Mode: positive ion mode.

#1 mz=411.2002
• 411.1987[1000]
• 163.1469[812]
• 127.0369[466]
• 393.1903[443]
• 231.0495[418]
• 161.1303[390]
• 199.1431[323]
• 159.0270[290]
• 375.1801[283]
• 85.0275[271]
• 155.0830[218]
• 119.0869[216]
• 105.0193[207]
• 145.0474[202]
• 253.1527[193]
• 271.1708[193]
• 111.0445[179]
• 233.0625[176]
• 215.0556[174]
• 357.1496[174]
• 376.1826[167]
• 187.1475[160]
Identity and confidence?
By mass alone: 163.1469 C12H19+, 111.0445 C6H7O2+. Eluted at 3.6 min.

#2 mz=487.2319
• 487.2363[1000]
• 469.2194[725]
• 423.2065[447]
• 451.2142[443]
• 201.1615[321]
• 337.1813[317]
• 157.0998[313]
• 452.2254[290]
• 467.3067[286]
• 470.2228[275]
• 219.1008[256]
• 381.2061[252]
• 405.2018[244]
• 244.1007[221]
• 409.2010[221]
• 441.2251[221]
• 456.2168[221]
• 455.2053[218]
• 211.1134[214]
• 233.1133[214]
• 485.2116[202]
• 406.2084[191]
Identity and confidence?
Losses from the precursor: H2O to 469.2194, CH4O to 455.2053, CH2O2 to 441.2251. Eluted at 3.8 min.

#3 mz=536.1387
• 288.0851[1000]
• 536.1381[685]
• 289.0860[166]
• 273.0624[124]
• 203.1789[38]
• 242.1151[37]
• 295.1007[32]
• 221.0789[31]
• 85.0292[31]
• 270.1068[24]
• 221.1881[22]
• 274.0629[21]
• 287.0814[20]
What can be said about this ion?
C24H26NO13+; most likely C24H25NO13 as [M+H]+. No structure assigned. A better scan would help confirm this. Eluted at 3.8 min.
Peak assignments: 288.0851 C15H14NO5+ | 536.1381 precursor

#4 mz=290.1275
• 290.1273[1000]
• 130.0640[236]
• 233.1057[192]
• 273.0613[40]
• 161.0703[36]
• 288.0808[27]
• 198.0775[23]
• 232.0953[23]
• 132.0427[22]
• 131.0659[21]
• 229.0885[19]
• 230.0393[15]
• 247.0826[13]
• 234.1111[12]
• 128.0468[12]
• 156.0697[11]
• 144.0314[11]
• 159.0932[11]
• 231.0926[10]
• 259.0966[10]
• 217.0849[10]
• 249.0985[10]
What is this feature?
C18H16N3O+; most likely C18H15N3O as [M+H]+. No structure assigned. Eluted at 3.8 min.
Peak assignments: 130.0640 C9H8N+ | 132.0427 C8H6NO+ | 161.0703 C9H9N2O+ | 233.1057 C16H13N2+ (loss of C2H3NO) | 247.0826 C16H11N2O+ (loss of C2H5N) | 249.0985 C16H13N2O+ (loss of C2H3N) | 290.1273 precursor

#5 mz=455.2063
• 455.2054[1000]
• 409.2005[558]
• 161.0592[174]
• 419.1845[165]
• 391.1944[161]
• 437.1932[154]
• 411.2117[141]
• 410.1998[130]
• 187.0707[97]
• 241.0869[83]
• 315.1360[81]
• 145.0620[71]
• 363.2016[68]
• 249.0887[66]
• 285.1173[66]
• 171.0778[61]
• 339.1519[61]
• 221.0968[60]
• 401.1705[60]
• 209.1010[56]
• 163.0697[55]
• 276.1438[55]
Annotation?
Ion formula probably C26H31O7+. Eluted at 3.8 min.
Peak assignments: 161.0592 C10H9O2+ | 171.0778 C12H11O+ | 209.1010 C8H17O6+ | 249.0887 C17H13O2+ | 401.1705 C26H25O4+ (loss of 3 H2O) | 409.2005 C25H29O5+ (loss of CH2O2) | 411.2117 C25H31O5+ (loss of CO2) | 419.1845 C26H27O5+ (loss of 2 H2O) | 437.1932 C26H29O6+ (loss of H2O) | 455.2054 precursor

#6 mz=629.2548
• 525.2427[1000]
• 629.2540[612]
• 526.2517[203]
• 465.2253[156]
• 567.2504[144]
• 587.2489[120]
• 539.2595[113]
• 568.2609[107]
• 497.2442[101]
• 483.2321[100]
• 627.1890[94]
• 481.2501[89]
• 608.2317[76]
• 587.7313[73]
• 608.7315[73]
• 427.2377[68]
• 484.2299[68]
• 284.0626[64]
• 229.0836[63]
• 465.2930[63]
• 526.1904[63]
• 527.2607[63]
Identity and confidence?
Ion formula probably C31H42NaO12+. A better scan would help confirm this. Eluted at 3.8 min.
Peak assignments: 481.2501 C27H38NaO6+ | 497.2442 C27H38NaO7+ | 567.2504 C30H40NaO9+ (loss of CH2O3) | 587.2489 C31H39O11+ (loss of H3NaO) | 629.2540 precursor

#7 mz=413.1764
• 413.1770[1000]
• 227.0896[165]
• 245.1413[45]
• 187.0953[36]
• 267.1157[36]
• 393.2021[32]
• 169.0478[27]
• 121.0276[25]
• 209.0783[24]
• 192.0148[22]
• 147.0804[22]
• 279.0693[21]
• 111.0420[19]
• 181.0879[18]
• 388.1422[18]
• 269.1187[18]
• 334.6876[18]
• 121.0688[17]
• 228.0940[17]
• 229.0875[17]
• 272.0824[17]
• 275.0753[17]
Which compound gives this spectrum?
C18H30NaO9+; most likely C18H30O9 as [M+Na]+. No structure assigned. A better scan would help confirm this. Eluted at 3.8 min.
Peak assignments: 121.0276 C7H5O2+ | 147.0804 C10H11O+ | 169.0478 C8H9O4+ | 187.0953 C9H15O4+ | 227.0896 C11H15O5+ | 269.1187 C10H21O8+ | 275.0753 C11H15O8+ | 279.0693 C10H15O9+ | 413.1770 precursor

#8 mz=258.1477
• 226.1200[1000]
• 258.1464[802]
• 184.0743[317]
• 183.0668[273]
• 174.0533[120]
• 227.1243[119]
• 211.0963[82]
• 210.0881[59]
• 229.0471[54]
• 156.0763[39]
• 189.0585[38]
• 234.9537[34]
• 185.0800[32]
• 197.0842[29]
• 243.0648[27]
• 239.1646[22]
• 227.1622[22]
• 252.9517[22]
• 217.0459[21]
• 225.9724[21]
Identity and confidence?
Candidate ion formulas, none certain: C16H20NO2+, score 0.86. The first would be C16H19NO2 as [M+H]+. If C16H20NO2+: fragment formulas: 226.1200 C15H16NO+, 210.0881 C14H12NO+, 184.0743 C12H10NO+, 174.0533 C10H8NO2+. Losses from the precursor: CH4O to 226.1200. Eluted at 3.8 min.

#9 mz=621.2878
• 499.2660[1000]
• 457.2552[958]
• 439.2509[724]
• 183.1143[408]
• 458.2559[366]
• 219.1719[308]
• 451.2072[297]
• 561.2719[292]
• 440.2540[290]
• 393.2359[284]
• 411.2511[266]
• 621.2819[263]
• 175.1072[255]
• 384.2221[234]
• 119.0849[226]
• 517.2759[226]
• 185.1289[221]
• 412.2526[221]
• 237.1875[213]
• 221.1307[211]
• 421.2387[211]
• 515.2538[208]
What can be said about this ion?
By mass alone: 119.0849 C9H11+. Eluted at 3.8 min.

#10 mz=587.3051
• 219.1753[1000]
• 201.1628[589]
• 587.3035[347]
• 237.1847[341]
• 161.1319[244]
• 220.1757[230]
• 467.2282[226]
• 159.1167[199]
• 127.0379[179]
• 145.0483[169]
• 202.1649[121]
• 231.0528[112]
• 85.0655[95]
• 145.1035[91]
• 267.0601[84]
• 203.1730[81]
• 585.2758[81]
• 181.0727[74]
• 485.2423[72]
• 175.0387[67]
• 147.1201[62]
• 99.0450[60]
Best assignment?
Ion formula probably C29H47O12+. Eluted at 3.8 min.
Peak assignments: 85.0655 C5H9O+ | 127.0379 C6H7O3+ | 145.0483 C6H9O4+ | 159.1167 C12H15+ | 161.1319 C12H17+ | 175.0387 C10H7O3+ | 201.1628 C15H21+ | 237.1847 C15H25O2+ | 467.2282 C24H35O9+ | 587.3035 precursor

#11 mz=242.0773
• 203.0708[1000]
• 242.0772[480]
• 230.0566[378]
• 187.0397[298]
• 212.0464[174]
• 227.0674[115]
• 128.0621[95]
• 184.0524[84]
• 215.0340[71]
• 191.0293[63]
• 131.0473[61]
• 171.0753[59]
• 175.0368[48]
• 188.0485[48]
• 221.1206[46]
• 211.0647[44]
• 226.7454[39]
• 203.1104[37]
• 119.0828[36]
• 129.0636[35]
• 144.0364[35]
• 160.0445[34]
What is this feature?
Ion formula probably C12H13NNaO3+. A better scan would help confirm this. Eluted at 3.8 min.

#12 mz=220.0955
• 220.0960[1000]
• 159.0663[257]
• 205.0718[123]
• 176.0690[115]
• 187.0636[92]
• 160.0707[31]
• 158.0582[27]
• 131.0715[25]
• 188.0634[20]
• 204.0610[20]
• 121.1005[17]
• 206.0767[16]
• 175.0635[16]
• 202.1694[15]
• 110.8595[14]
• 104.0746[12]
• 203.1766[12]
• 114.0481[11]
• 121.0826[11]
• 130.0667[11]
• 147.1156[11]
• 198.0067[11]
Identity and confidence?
The ion is C12H14NO3+. A better scan would help confirm this. Eluted at 3.9 min.
Peak assignments: 121.1005 C9H13+ (loss of C3HNO3) | 158.0582 C10H8NO+ (loss of C2H6O2) | 176.0690 C10H10NO2+ (loss of C2H4O) | 220.0960 precursor

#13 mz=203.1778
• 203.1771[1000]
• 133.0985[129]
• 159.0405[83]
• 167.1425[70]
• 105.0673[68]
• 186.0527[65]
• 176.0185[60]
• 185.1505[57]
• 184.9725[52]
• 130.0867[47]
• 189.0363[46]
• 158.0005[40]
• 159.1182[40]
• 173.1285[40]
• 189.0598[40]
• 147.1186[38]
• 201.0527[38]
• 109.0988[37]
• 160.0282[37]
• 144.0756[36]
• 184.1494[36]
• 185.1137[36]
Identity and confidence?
Ion formula probably C15H23+. A better scan would help confirm this. Eluted at 3.9 min.

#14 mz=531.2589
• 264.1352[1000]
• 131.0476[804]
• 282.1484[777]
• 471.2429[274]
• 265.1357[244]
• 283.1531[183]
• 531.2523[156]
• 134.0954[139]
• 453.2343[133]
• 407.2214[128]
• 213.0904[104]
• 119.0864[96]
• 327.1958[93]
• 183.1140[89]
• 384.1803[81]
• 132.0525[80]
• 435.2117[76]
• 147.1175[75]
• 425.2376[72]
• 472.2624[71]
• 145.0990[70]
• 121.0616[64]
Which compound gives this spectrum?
Ion formula probably C29H39O9+. A better scan would help confirm this. Eluted at 3.9 min.
Peak assignments: 131.0476 C9H7O+ | 145.0990 C11H13+ | 183.1140 C14H15+ | 213.0904 C14H13O2+ | 327.1958 C21H27O3+ | 435.2117 C27H31O5+ (loss of C2H8O4) | 531.2523 precursor

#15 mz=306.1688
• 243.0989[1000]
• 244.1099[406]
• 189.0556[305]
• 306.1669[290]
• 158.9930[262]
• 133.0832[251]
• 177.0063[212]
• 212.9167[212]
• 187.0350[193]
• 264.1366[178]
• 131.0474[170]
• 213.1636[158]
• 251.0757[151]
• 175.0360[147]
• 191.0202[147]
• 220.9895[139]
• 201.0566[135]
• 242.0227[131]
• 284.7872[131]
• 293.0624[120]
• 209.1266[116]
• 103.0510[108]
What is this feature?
The ion is C17H24NO4+. A better scan would help confirm this. Eluted at 3.9 min.

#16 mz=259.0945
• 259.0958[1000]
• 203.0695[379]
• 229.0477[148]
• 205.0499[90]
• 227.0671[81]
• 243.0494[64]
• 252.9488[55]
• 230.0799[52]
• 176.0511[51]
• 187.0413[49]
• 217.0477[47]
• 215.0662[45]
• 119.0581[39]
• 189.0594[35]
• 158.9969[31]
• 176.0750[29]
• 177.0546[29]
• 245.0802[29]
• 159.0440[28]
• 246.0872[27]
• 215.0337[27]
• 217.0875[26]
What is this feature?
Ion formula probably C15H15O4+. A better scan would help confirm this. Eluted at 3.9 min.
Peak assignments: 159.0440 C10H7O2+ | 177.0546 C10H9O3+ (loss of C5H6O) | 203.0695 C12H11O3+ (loss of C3H4O) | 205.0499 C11H9O4+ (loss of C4H6) | 215.0337 C12H7O4+ (loss of C3H8) | 217.0477 C12H9O4+ (loss of C3H6) | 227.0671 C14H11O3+ (loss of CH4O) | 229.0477 C13H9O4+ (loss of C2H6) | 245.0802 C14H13O4+ (loss of CH2) | 259.0958 precursor
Structure candidates for C15H14O4 [M+H]+, most likely first: Ptaeroxylin, CC1=CCc2c(cc3oc(C)cc(=O)c3c2O)OC1 27% | CC1=CCc2c(cc(O)c3c(=O)cc(C)oc23)OC1 3% | not listed 70%

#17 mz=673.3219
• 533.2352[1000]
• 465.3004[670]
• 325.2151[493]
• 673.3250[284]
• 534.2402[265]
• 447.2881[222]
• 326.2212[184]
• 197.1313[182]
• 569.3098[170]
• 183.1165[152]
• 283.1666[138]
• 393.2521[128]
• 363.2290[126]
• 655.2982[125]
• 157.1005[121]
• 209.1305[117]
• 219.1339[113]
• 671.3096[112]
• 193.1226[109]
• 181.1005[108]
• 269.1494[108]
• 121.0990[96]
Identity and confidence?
By mass alone: 157.1005 C12H13+. Eluted at 3.9 min.

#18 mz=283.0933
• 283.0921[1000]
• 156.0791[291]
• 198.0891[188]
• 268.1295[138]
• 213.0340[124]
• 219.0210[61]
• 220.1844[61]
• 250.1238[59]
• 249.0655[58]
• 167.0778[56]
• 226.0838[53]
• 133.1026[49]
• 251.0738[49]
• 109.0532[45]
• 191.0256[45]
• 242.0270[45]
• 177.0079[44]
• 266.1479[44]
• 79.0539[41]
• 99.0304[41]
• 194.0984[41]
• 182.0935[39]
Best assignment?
The ion is C15H16NaO4+. Another ion of the same compound would help confirm this. Eluted at 3.9 min.

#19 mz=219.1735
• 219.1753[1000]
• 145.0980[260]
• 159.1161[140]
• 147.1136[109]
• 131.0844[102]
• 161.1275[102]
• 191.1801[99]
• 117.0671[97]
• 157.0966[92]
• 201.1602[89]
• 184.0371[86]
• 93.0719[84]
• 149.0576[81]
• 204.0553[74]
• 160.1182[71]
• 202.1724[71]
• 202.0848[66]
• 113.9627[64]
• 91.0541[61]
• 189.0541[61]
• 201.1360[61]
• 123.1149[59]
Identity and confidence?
Losses from the precursor: H2O to 201.1602. By mass alone: 159.1161 C12H15+, 91.0541 C7H7+. Eluted at 4.0 min.

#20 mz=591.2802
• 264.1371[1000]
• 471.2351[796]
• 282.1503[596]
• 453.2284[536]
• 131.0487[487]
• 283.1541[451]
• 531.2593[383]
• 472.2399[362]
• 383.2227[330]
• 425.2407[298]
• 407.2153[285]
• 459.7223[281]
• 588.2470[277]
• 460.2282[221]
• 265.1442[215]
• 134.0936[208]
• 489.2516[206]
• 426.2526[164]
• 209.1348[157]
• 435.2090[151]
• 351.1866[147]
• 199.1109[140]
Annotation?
Ion formula probably C31H43O11+. Eluted at 4.0 min.
Peak assignments: 131.0487 C9H7O+ | 199.1109 C14H15O+ | 283.1541 C15H23O5+ | 383.2227 C17H35O9+ | 407.2153 C26H31O4+ | 425.2407 C30H33O2+ | 453.2284 C20H37O11+ | 471.2351 C27H35O7+ | 531.2593 C29H39O9+ (loss of C2H4O2)
Structure candidates for C31H42O11 [M+H]+, most likely first: COC(=O)CC(OC(C)=O)C1(C)C(C(C)(C)O)CC(OC(C)=O)C2(C)C1CCC1(C)C(c3ccoc3)OC(=O)C3OC312 20% | COC(=O)CC1C(C)(CC(OC)OC)CC2(OC(C)=O)C(=O)C3C(CCC4(C)C(c5ccoc5)OC(=O)CC34O)C12C 3% | not listed 77%

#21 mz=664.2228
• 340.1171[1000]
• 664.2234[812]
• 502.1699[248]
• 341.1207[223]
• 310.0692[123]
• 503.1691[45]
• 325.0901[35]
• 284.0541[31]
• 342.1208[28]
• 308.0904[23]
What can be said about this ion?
Candidate ion formulas, none certain: C31H38NO15+, score 0.44. Losses from the precursor: C6H10O5 to 502.1699, C12H20O10 to 340.1171. Eluted at 4.0 min.

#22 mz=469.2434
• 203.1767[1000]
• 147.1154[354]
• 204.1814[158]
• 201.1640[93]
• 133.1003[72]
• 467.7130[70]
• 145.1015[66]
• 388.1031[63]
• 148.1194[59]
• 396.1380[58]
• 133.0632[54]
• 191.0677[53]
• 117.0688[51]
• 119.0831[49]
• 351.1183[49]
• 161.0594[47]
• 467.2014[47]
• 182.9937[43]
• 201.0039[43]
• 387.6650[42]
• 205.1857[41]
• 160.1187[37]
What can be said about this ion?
Ion formula probably C24H37O9+. Eluted at 4.0 min.
Peak assignments: 117.0688 C9H9+ | 133.0632 C9H9O+ | 133.1003 C10H13+ | 145.1015 C11H13+ | 147.1154 C11H15+ | 161.0594 C10H9O2+ | 191.0677 C11H11O3+ | 201.1640 C15H21+ | 203.1767 C15H23+

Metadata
Organism: Citrus sinensis
MS platform: maXis 4G
Preparation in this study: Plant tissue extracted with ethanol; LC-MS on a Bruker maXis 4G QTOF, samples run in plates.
Hlb disease rating: 3
Strain: Valencia
Material: Leaf
Genotype: rootstock: Swingle
Dataset: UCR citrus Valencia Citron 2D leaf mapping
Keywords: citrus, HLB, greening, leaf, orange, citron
